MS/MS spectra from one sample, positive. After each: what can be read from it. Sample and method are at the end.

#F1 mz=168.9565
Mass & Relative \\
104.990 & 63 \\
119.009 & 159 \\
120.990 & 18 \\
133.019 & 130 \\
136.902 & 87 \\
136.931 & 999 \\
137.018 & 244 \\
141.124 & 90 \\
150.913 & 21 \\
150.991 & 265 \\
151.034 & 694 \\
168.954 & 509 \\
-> Reads as inorganic or metal-containing ion. This scan alone may not settle the call. (p = 0.78). Retention 316 s.

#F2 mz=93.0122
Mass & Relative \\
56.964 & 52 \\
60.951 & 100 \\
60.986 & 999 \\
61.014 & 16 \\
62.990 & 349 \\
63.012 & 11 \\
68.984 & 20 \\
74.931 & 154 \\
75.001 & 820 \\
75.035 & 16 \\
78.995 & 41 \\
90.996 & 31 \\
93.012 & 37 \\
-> Losses from the precursor: H2O to 75.001, CH4O to 60.986. No confident formula. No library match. Retention 340 s.

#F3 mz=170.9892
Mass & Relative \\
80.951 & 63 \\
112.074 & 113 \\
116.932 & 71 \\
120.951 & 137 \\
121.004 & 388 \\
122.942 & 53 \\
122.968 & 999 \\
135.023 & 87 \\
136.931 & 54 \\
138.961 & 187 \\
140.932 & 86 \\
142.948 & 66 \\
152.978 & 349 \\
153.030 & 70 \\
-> Reads as inorganic or metal-containing ion. (p = 0.80). Retention 319 s.

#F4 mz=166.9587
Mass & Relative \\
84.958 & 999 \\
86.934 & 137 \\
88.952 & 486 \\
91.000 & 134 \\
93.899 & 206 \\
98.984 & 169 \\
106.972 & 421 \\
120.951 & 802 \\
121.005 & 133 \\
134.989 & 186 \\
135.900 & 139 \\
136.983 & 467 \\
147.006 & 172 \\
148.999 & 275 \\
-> Reads as inorganic or metal-containing ion. This scan alone may not settle the call. (p = 0.70). Retention 303 s.

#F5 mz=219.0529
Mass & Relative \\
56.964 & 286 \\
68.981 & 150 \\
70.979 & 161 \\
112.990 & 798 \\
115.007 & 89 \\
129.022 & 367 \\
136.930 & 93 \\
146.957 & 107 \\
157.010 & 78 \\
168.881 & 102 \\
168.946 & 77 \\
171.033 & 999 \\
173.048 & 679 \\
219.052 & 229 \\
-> Probably not a sample metabolite as such: calcium adduct ion, CaC7H15O5+. (p = 0.93). Retention 315 s.

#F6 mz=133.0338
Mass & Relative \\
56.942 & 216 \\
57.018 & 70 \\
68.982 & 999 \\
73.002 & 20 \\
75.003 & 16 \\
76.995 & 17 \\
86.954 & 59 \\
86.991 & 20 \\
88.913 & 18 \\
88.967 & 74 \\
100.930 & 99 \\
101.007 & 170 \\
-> Probably not a sample metabolite as such: magnesium adduct ion, MgC3H9O4+. (p = 0.74). Retention 318 s.

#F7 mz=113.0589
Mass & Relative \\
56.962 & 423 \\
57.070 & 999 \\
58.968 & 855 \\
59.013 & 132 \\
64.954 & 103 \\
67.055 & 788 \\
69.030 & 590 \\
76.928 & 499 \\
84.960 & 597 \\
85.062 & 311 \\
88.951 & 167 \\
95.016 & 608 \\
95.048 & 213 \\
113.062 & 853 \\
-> Losses from the precursor: H2O to 95.048. No confident formula. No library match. Retention 321 s.

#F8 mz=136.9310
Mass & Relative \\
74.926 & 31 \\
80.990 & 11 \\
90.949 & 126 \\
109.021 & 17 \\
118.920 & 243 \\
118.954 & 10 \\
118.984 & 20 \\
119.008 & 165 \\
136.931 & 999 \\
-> Reads as inorganic or metal-containing ion. This scan alone may not settle the call. (p = 0.75). Retention 341 s.

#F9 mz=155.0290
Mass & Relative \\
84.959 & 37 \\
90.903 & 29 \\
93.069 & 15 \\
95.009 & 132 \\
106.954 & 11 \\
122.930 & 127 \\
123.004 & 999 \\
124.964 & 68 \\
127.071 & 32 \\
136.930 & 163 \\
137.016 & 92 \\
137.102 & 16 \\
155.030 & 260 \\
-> Losses from the precursor: CH4O to 123.004, C2H4O2 to 95.009. No confident formula. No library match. Retention 303 s.

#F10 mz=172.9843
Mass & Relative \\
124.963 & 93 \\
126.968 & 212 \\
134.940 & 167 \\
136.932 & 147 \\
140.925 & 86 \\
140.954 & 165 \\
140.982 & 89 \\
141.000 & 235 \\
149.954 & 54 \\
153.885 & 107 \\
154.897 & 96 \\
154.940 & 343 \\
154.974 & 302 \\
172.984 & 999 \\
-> Reads as inorganic or metal-containing ion. This scan alone may not settle the call. (p = 0.78). Retention 300 s.

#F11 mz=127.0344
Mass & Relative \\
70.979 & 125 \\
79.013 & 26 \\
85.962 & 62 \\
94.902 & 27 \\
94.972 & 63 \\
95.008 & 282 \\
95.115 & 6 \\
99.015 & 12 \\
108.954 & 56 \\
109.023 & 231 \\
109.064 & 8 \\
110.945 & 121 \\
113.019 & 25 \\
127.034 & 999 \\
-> Losses from the precursor: H2O to 109.023, CH4O to 95.008. No confident formula. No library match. Retention 311 s.

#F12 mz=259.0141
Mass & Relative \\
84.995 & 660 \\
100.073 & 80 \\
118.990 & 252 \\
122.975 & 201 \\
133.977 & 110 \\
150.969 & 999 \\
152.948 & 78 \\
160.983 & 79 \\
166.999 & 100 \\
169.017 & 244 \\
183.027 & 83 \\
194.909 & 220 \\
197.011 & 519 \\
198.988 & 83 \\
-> Ranked ion formulas (unconfirmed): C5H12N2O6PS+, score 0.10. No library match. Retention 335 s.

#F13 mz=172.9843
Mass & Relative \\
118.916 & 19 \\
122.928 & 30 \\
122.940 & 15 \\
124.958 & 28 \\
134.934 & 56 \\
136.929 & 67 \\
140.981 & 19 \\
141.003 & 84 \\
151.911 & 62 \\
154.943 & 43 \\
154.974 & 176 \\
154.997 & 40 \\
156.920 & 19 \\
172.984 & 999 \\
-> Reads as inorganic or metal-containing ion. This scan alone may not settle the call. (p = 0.78). Retention 341 s.

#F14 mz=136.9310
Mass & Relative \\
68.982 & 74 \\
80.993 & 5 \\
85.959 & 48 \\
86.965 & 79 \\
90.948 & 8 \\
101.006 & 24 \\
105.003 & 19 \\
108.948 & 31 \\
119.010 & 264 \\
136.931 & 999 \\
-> Reads as inorganic or metal-containing ion. This scan alone may not settle the call. (p = 0.75). Retention 310 s.

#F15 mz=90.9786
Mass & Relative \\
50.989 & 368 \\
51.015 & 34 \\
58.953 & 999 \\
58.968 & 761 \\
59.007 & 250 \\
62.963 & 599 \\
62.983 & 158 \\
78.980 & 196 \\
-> Reads as inorganic or metal-containing ion. (p = 0.80). Retention 312 s.

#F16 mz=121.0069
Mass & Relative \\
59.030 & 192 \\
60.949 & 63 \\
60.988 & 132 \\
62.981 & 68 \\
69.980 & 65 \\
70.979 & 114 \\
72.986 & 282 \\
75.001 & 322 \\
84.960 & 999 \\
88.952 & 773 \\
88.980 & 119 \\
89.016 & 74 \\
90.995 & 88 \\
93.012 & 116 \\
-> Reads as inorganic or metal-containing ion. This scan alone may not settle the call. (p = 0.78). Retention 319 s.

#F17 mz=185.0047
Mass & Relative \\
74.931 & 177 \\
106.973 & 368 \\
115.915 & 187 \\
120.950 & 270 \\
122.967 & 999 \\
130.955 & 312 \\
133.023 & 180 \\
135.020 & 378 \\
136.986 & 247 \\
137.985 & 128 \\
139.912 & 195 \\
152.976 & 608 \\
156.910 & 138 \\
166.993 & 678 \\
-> Reads as inorganic or metal-containing ion. This scan alone may not settle the call. (p = 0.78). Retention 305 s.

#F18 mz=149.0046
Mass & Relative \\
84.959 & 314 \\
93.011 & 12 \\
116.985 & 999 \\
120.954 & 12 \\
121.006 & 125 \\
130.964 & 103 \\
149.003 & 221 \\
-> Reads as inorganic or metal-containing ion. (p = 0.80). Retention 304 s.

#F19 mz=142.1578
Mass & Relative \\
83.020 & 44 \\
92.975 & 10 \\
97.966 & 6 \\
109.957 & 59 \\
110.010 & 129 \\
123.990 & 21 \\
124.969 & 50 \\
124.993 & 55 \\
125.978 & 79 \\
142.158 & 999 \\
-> Tentative composition C9H20N+. This scan alone may not settle the call. Retention 300 s.

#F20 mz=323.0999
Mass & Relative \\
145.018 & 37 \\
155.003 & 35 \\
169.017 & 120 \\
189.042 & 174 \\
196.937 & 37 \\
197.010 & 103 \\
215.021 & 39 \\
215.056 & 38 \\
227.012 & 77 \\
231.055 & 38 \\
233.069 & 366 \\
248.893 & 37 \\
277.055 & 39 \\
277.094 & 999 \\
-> Reads as metal adduct ion. (p = 0.70). Retention 334 s.

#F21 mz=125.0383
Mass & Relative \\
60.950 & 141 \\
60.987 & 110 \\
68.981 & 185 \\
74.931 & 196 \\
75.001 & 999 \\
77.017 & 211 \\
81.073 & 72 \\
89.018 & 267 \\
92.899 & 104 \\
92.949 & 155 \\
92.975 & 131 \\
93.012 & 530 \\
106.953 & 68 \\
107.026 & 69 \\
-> Probably not a sample metabolite as such: aluminium adduct ion, AlC2H10O4+. (p = 0.68). Retention 335 s.

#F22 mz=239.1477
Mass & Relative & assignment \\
60.987 & 67 &  \\
84.958 & 120 &  \\
89.059 & 999 & C4H9O2+ \\
98.976 & 58 &  \\
133.087 & 226 &  \\
135.001 & 62 &  \\
136.932 & 63 &  \\
152.946 & 88 &  \\
157.015 & 106 &  \\
162.006 & 121 &  \\
164.899 & 68 &  \\
177.917 & 57 &  \\
188.914 & 82 &  \\
188.941 & 105 &  \\
-> [M+H]+ of C10H22O6; a weak lead is pentaethylene glycol, OCCOCCOCCOCCOCCO or something close to it. (p = 0.58). Retention 335 s.
Structure candidates for C10H22O6 [M+H]+, most likely first: pentaethylene glycol, OCCOCCOCCOCCOCCO 0.50; other 0.50

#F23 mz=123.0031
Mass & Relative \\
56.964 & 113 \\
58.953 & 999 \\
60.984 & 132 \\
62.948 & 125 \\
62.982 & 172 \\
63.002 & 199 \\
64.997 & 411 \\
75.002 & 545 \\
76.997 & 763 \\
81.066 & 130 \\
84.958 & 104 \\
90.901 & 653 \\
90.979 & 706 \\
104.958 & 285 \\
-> Losses from the precursor: CH2O2 to 76.997, C2H4O2 to 62.982. No confident formula. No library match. Retention 305 s.

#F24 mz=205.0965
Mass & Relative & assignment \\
68.978 & 65 &  \\
117.057 & 125 & C8H7N+• \\
118.064 & 66 & C8H8N+ (piece *c1c[nH]c2ccccc12) \\
124.965 & 130 &  \\
127.051 & 106 &  \\
130.062 & 84 &  \\
131.072 & 73 &  \\
132.080 & 159 & C9H10N+ (piece *Cc1c[nH]c2ccccc12) \\
144.078 & 219 &  \\
146.059 & 999 & C9H8NO+ \\
154.976 & 166 &  \\
170.059 & 133 & C11H8NO+ \\
172.984 & 92 &  \\
188.069 & 955 & C11H10NO2+ \\
-> Likely Tryptophan, NC(Cc1c[nH]c2ccccc12)C(=O)O (C11H12N2O2, [M+H]+). Likely class: Indoles and derivatives. (p = 0.80). Retention 329 s.
Structure candidates for C11H12N2O2 [M+H]+, most likely first: Tryptophan, NC(Cc1c[nH]c2ccccc12)C(=O)O 0.80; other 0.20

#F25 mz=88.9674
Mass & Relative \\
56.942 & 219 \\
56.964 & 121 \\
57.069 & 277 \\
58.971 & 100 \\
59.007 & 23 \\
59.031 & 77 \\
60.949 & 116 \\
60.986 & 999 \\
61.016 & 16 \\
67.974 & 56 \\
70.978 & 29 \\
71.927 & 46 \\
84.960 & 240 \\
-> Reads as inorganic or metal-containing ion. (p = 0.80). Retention 302 s.

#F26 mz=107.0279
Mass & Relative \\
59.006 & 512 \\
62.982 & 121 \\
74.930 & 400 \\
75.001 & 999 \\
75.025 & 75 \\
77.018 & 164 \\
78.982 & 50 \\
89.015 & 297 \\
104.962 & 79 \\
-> Losses from the precursor: CH2O to 77.018, CH4O to 75.001. No confident formula. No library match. Retention 305 s.

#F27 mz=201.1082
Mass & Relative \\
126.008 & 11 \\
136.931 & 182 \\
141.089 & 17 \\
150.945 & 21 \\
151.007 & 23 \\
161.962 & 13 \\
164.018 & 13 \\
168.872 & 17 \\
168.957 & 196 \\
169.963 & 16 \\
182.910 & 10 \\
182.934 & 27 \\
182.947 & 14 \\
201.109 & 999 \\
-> Reads as inorganic or metal-containing ion. This scan alone may not settle the call. (p = 0.75). Retention 341 s.

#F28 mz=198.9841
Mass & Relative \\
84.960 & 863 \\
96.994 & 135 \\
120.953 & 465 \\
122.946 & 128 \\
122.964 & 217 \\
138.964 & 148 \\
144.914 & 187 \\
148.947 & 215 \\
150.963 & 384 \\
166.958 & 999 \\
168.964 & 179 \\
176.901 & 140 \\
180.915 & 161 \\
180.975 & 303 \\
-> Reads as inorganic or metal-containing ion. This scan alone may not settle the call. (p = 0.78). Retention 301 s.

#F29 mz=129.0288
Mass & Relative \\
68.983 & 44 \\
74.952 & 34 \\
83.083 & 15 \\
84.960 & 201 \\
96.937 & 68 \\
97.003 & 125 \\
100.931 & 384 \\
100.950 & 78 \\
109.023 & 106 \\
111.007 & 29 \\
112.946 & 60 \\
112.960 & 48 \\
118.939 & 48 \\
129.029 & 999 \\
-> Reads as inorganic or metal-containing ion. (p = 0.80). Retention 339 s.

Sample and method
Species: Mus musculus
Acquired on: 6545 Q-TOF LC/MS
Sample metadata: treatment: sham (no EV treatment); latitude and longitude as deposited: 40.00 N, 83.02 W; extract: chloroform-methanol-water (1:3:1); material: bronchoalveolar lavage fluid; health: ARDS model
Project: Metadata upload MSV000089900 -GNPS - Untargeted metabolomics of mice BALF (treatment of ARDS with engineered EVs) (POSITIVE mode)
